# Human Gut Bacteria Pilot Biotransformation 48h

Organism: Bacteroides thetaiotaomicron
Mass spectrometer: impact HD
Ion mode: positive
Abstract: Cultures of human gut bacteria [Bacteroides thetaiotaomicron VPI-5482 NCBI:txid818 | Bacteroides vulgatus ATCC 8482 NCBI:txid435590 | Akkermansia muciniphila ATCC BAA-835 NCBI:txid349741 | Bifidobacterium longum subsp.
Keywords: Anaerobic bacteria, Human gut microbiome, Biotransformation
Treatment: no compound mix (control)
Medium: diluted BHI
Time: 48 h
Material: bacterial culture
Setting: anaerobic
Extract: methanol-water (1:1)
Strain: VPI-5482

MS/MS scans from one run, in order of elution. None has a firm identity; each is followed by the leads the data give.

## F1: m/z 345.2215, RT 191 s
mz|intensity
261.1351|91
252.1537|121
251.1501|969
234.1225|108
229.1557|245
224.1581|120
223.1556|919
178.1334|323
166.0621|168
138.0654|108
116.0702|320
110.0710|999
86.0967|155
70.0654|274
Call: Probably not a sample metabolite as such: magnesium adduct ion, MgC13H34N2O5Na+. Confidence 0.51.

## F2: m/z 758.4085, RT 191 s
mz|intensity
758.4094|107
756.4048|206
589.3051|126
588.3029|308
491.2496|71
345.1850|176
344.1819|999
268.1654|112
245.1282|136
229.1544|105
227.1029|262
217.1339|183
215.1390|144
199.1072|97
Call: Ion C37H56N7O10+, likely [M+H]+ of C37H55N7O10; structure open. Likely class: Carboxylic acids and derivatives. Confidence 0.85.
Possible structures for C37H55N7O10 [M+H]+ (probability): CC(NC(=O)C(N)C(C)C)C(=O)N1CCCC1C(=O)NC(Cc1ccccc1)C(=O)N1CCCC1C(=O)NC(CCC(=O)O)C(=O)NC(C(=O)O)C(C)C (in silico) (0.22) | something else (0.78)
Fragment ions: m/z 199.1072 C9H15N2O3+ | m/z 215.1390 C10H19N2O3+ | m/z 217.1339 C13H17N2O+ | m/z 229.1544 C11H21N2O3+ | m/z 245.1282 C14H17N2O2+ | m/z 268.1654 C13H22N3O3+ | m/z 491.2496 C24H35N4O7+

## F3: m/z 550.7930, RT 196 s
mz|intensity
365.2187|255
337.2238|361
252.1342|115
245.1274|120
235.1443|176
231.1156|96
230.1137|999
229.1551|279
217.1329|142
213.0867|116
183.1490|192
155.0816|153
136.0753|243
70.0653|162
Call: Low-mass fragments fit 70.0653 C4H8N+. No confident formula. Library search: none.

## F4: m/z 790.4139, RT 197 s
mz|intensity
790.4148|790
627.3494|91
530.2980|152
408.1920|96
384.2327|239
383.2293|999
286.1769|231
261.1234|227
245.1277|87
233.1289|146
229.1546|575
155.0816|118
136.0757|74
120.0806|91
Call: Likely CCC(C)C(NC(=O)C1CCCN1C(=O)CNC(=O)C1CCCN1C(=O)C(Cc1ccccc1)NC(=O)C1CCCN1C(=O)C(N)Cc1ccc(O)cc1)C(=O)O or a close isomer (C41H55N7O9, [M+H]+). Confidence 0.72.
Possible structures for C41H55N7O9 [M+H]+ (probability): CCC(C)C(NC(=O)C1CCCN1C(=O)CNC(=O)C1CCCN1C(=O)C(Cc1ccccc1)NC(=O)C1CCCN1C(=O)C(N)Cc1ccc(O)cc1)C(=O)O (0.72) | something else (0.28)
Fragment ions: m/z 120.0806 C8H10N+ | m/z 136.0757 C8H10NO+ | m/z 155.0816 C7H11N2O2+ | m/z 229.1546 C11H21N2O3+ | m/z 233.1289 C13H17N2O2+ | m/z 245.1277 C14H17N2O2+ | m/z 261.1234 C14H17N2O3+ | m/z 383.2293 C18H31N4O5+ | m/z 790.4148 precursor

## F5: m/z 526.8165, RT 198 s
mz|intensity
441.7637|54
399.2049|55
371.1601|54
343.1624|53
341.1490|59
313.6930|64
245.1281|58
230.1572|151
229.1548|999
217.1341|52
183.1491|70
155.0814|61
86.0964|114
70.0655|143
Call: Low-mass fragments fit 155.0814 C7H11N2O2+, 86.0964 C5H12N+, 70.0655 C4H8N+. No confident formula. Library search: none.

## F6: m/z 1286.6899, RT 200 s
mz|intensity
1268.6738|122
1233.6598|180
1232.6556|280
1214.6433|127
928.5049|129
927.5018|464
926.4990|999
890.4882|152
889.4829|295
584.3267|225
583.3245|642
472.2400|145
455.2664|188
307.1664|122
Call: Losses from the precursor: H2O to 1268.6738, 3 H2O to 1232.6556. No confident formula. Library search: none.

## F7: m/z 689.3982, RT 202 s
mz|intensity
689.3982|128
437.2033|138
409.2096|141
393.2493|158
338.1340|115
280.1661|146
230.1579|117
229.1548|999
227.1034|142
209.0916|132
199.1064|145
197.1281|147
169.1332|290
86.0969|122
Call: Low-mass fragments fit 86.0969 C5H12N+. No confident formula. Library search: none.

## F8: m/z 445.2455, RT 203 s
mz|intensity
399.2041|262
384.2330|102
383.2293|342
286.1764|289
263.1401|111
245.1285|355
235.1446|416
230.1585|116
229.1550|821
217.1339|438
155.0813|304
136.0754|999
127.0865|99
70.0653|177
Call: Losses from the precursor: C2H6O to 399.2041. Low-mass fragments fit 155.0813 C7H11N2O2+, 127.0865 C6H11N2O+, 70.0653 C4H8N+. No confident formula. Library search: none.
